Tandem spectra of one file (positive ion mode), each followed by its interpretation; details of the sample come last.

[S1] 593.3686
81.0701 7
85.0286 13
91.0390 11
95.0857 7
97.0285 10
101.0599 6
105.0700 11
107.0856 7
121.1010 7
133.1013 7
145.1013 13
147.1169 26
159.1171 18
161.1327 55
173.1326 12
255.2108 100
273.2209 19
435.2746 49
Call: C33H53O9+; most likely C33H52O9 as [M+H]+. No structure assigned. Likely class: Steroids and steroid derivatives. Confidence 0.70. Eluted at 9.6 min.
Peak formulas, by exact mass: 435.2746 C25H39O6+; 273.2209 C19H29O+; 255.2108 C19H27+; 173.1326 C13H17+; 161.1327 C12H17+; 159.1171 C12H15+; 147.1169 C11H15+; 145.1013 C11H13+; 133.1013 C10H13+; 121.1010 C9H13+; 107.0856 C8H11+; 105.0700 C8H9+; 101.0599 C5H9O2+; 97.0285 C5H5O2+; 95.0857 C7H11+; 91.0390 C3H7O3+; 85.0286 C4H5O2+; 81.0701 C6H9+

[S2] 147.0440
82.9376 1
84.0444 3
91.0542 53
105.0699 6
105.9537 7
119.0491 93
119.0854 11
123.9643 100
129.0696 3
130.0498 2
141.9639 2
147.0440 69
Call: Composition C9H7O2+; not identified further. Confidence 1.00. Eluted at 9.5 min.
Peak formulas, by exact mass: 147.0440 C9H7O2+ precursor; 119.0491 C8H7O+ (loss of CO); 91.0542 C7H7+ (loss of C2O2)

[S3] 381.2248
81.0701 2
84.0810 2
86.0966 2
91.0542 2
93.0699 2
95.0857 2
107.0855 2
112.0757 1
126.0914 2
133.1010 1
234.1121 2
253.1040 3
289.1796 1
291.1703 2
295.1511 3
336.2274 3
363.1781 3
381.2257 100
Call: By mass alone: 133.1010 C10H13+, 126.0914 C7H12NO+, 112.0757 C6H10NO+, 107.0855 C8H11+, 95.0857 C7H11+, 93.0699 C7H9+, 91.0542 C7H7+, 86.0966 C5H12N+, 84.0810 C5H10N+, 81.0701 C6H9+. Eluted at 9.6 min.

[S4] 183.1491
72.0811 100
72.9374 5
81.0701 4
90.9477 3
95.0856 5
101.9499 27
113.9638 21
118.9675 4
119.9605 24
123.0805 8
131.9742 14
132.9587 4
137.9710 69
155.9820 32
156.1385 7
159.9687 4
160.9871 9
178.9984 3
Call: C10H19N2O+; most likely C10H18N2O as [M+H]+. No structure assigned. Much of the strong signal is not assigned to this ion. Eluted at 9.6 min.

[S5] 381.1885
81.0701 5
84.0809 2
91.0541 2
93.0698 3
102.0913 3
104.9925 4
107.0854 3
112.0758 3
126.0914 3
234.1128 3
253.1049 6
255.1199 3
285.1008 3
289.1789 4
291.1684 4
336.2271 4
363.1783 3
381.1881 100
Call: Ion formula probably C15H29N2O9+. This spectrum alone may not be enough to confirm it. Confidence 0.54. Eluted at 9.5 min.
Peak formulas, by exact mass: 381.1881 C15H29N2O9+ precursor; 255.1199 C8H19N2O7+; 234.1128 C13H16NO3+; 126.0914 C7H12NO+; 112.0758 C6H10NO+; 107.0854 C8H11+; 102.0913 C5H12NO+; 93.0698 C7H9+; 91.0541 C7H7+; 84.0809 C5H10N+; 81.0701 C6H9+

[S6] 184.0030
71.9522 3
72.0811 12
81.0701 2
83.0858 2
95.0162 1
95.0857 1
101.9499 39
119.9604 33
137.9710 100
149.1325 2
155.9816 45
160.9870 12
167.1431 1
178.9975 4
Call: Likely inorganic or metal-containing ion. Confidence 0.80. Eluted at 9.6 min.

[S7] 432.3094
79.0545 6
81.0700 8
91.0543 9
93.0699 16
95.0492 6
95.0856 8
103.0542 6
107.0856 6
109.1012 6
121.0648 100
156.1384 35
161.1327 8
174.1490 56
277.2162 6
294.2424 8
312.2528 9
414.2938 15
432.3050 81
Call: Candidate ion formulas, none certain: C26H42NO4+, score 0.55. Under C26H42NO4+: fragments: 312.2528 C18H34NO3+, 294.2424 C18H32NO2+, 277.2162 C18H29O2+, 174.1490 C9H20NO2+, 161.1327 C12H17+, 156.1384 C9H18NO+, 121.0648 C8H9O+, 109.1012 C8H13+, 107.0856 C8H11+, 103.0542 C8H7+, 95.0856 C7H11+, 95.0492 C6H7O+, 93.0699 C7H9+, 91.0543 C7H7+, 81.0700 C6H9+, 79.0545 C6H7+. Eluted at 9.3 min.

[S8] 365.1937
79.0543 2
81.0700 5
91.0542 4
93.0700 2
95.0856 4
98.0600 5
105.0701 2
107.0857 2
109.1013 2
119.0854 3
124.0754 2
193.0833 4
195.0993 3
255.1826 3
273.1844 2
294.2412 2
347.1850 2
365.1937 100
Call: Ion formula probably C18H30NaO6+. This spectrum alone may not be enough to confirm it. Confidence 0.53. Eluted at 9.4 min.
Peak formulas, by exact mass: 365.1937 C18H30NaO6+ precursor; 273.1844 C18H25O2+ (loss of H5NaO4); 195.0993 C9H16NaO3+; 193.0833 C9H14NaO3+; 119.0854 C9H11+; 109.1013 C8H13+; 107.0857 C8H11+; 105.0701 C8H9+; 95.0856 C7H11+; 93.0700 C7H9+; 91.0542 C7H7+; 81.0700 C6H9+; 79.0543 C6H7+

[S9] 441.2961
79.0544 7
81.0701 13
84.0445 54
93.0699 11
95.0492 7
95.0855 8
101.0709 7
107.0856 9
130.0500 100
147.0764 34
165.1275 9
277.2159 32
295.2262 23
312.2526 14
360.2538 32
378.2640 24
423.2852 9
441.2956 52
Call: C23H41N2O6+; most likely C23H40N2O6 as [M+H]+. No structure assigned. Likely class: Carboxylic acids and derivatives. Confidence 0.89. Eluted at 9.6 min.
Peak formulas, by exact mass: 441.2956 C23H41N2O6+ precursor; 423.2852 C23H39N2O5+ (loss of H2O); 378.2640 C22H36NO4+ (loss of CH5NO2); 360.2538 C22H34NO3+ (loss of CH7NO3); 312.2526 C18H34NO3+; 295.2262 C18H31O3+; 277.2159 C18H29O2+; 165.1275 C11H17O+; 147.0764 C5H11N2O3+; 130.0500 C5H8NO3+; 107.0856 C8H11+; 101.0709 C4H9N2O+; 95.0855 C7H11+; 95.0492 C6H7O+; 93.0699 C7H9+; 84.0445 C4H6NO+; 81.0701 C6H9+; 79.0544 C6H7+

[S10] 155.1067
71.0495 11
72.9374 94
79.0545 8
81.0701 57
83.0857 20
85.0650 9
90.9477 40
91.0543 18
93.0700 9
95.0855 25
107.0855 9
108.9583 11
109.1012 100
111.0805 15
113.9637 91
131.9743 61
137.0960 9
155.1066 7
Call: C9H15O2+; most likely C9H14O2 as [M+H]+. No structure assigned. Much of the strong signal is not assigned to this ion. Eluted at 9.8 min.

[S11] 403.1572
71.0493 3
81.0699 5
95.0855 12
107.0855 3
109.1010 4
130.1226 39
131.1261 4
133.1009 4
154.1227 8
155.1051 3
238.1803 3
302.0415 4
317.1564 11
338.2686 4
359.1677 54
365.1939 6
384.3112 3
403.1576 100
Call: C16H28NaO10+; most likely C16H28O10 as [M+Na]+. No structure assigned. Confidence 0.78. Eluted at 9.6 min.
Peak formulas, by exact mass: 403.1576 C16H28NaO10+ precursor; 359.1677 C15H28NaO8+ (loss of CO2); 317.1564 C13H26NaO7+ (loss of C3H2O3); 155.1051 C7H16NaO2+; 133.1009 C10H13+; 109.1010 C8H13+; 107.0855 C8H11+; 95.0855 C7H11+; 81.0699 C6H9+; 71.0493 C4H7O+

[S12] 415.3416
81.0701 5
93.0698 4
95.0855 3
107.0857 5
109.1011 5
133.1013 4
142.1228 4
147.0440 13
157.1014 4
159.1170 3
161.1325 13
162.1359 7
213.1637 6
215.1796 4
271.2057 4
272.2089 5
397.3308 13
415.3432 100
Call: Ion formula probably C27H44NO2+. The selected precursor is its M+1 isotope peak. Confidence 0.57. Eluted at 9.4 min.

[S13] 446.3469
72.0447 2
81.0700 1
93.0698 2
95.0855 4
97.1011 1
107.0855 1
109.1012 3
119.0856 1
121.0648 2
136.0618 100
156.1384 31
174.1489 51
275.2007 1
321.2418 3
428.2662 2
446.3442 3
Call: By mass alone: 174.1489 C9H20NO2+, 156.1384 C9H18NO+, 136.0618 C5H6N5+. Eluted at 9.5 min.

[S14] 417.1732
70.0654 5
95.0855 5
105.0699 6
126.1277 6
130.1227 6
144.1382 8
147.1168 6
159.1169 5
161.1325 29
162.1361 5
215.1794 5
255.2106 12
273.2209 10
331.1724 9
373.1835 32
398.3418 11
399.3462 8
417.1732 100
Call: Neutral losses: CO2 to 373.1835, C3H2O3 to 331.1724. By mass alone: 161.1325 C12H17+, 159.1169 C12H15+, 147.1168 C11H15+, 144.1382 C8H18NO+, 130.1227 C7H16NO+, 126.1277 C8H16N+, 105.0699 C8H9+, 95.0855 C7H11+, 70.0654 C4H8N+. Eluted at 9.6 min.

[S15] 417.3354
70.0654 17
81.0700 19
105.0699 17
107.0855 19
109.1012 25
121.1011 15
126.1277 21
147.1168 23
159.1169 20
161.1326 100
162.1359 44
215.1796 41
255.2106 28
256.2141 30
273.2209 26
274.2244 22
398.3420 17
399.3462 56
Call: By mass alone: 161.1326 C12H17+, 159.1169 C12H15+, 147.1168 C11H15+, 126.1277 C8H16N+, 121.1011 C9H13+, 109.1012 C8H13+, 107.0855 C8H11+, 105.0699 C8H9+, 81.0700 C6H9+, 70.0654 C4H8N+. Eluted at 9.3 min.

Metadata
Sample origin: Solanum lycopersicum
Acquired on: Q Exactive
Preparation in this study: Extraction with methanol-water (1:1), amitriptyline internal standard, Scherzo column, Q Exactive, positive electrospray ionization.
Extract: methanol-water (1:1)
Material: Seedling
Time: 1 days post planting
Method: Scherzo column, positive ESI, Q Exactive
Data set: Tomato Endophyte Positive Mode
